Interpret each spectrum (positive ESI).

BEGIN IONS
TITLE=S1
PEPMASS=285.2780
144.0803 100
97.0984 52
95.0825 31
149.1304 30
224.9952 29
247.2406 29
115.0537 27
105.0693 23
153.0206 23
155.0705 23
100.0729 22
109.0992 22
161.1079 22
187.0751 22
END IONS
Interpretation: No annotation. Retention time: 141 s.

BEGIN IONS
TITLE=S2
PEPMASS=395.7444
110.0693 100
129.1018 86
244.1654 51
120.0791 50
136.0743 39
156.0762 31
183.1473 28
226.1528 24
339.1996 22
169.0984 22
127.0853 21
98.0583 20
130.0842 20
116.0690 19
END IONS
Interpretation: By mass alone: 116.0690 C5H10NO2+. Retention time: 220 s.

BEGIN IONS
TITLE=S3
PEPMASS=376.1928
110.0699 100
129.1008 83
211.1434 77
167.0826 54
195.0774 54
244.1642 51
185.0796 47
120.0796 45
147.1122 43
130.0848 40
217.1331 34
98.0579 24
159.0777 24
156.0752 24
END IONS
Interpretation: Not annotated. Retention time: 236 s.

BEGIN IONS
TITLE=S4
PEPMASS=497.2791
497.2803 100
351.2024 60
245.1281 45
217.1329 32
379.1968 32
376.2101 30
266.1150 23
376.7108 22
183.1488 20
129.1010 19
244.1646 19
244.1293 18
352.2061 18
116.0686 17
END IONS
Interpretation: By mass alone: 116.0686 C5H10NO2+. Retention time: 275 s.

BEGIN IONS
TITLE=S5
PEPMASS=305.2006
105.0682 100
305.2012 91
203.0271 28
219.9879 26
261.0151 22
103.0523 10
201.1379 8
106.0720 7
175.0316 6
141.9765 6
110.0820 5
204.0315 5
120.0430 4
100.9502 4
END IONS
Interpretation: Tentative formulas, best first: C21H25N2+, score 0.44. Retention time: 427 s.

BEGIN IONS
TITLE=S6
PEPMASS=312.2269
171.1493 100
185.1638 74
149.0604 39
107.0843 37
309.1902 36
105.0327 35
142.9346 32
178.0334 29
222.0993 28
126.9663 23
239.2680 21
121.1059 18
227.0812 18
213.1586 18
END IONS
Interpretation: By mass alone: 171.1493 C9H19N2O+. Retention time: 543 s.

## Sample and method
Organism: Xenorhabdus
MS platform: impact
Preparation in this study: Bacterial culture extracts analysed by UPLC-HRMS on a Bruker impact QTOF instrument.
Study: Xenorhabdus Photorhabdus GoetheUni
